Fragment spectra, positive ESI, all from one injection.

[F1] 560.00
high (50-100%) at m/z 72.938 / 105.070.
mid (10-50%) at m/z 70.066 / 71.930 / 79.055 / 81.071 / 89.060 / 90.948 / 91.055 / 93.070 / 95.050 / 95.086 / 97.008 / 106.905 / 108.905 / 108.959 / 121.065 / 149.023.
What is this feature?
Reads as inorganic or metal-containing ion. This scan alone may not settle the call. Estimated probability 0.78. Retention 24.1 min.

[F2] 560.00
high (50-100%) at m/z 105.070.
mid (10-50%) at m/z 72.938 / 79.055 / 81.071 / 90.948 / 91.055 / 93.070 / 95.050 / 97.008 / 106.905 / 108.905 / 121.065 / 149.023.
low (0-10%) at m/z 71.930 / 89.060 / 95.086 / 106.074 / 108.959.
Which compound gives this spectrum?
Reads as inorganic or metal-containing ion. This scan alone may not settle the call. Estimated probability 0.78. Retention 24.1 min.

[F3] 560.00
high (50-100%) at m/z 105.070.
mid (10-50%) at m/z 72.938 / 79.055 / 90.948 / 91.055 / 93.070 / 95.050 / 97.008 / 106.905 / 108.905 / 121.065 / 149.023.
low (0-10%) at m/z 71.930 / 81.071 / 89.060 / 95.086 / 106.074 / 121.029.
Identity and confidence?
Reads as inorganic or metal-containing ion. This scan alone may not settle the call. Estimated probability 0.78. Retention 24.1 min.

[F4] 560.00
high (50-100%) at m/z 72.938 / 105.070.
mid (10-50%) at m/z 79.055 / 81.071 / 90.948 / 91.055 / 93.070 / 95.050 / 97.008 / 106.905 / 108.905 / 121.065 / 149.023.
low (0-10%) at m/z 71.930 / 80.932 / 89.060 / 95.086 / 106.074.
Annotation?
Reads as inorganic or metal-containing ion. This scan alone may not settle the call. Estimated probability 0.78. Retention 24.1 min.

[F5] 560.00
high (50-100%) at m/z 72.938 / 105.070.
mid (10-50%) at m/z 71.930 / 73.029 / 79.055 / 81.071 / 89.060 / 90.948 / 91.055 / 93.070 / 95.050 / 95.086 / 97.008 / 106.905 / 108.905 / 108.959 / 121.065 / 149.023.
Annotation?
Reads as inorganic or metal-containing ion. This scan alone may not settle the call. Estimated probability 0.78. Retention 24.2 min.

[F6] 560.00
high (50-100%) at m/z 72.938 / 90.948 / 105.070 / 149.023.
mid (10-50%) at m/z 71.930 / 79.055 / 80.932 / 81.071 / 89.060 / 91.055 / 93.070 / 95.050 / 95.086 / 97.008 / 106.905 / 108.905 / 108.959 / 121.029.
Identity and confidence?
Reads as inorganic or metal-containing ion. This scan alone may not settle the call. Estimated probability 0.78. Retention 24.2 min.

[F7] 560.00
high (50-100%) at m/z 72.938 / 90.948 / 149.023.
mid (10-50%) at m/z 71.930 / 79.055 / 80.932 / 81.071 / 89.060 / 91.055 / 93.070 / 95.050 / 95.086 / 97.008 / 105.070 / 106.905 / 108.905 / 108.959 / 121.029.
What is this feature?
Reads as inorganic or metal-containing ion. This scan alone may not settle the call. Estimated probability 0.78. Retention 24.2 min.

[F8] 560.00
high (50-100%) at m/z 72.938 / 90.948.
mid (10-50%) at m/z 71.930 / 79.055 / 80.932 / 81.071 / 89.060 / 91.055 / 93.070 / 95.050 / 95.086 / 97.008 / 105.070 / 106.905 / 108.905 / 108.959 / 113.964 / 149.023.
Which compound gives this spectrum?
Reads as inorganic or metal-containing ion. This scan alone may not settle the call. Estimated probability 0.78. Retention 24.2 min.

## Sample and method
Instrument: Q Exactive
Study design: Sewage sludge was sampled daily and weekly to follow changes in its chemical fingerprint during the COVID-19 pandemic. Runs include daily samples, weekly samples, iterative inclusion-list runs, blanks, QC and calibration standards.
Material: sewage sludge
Project: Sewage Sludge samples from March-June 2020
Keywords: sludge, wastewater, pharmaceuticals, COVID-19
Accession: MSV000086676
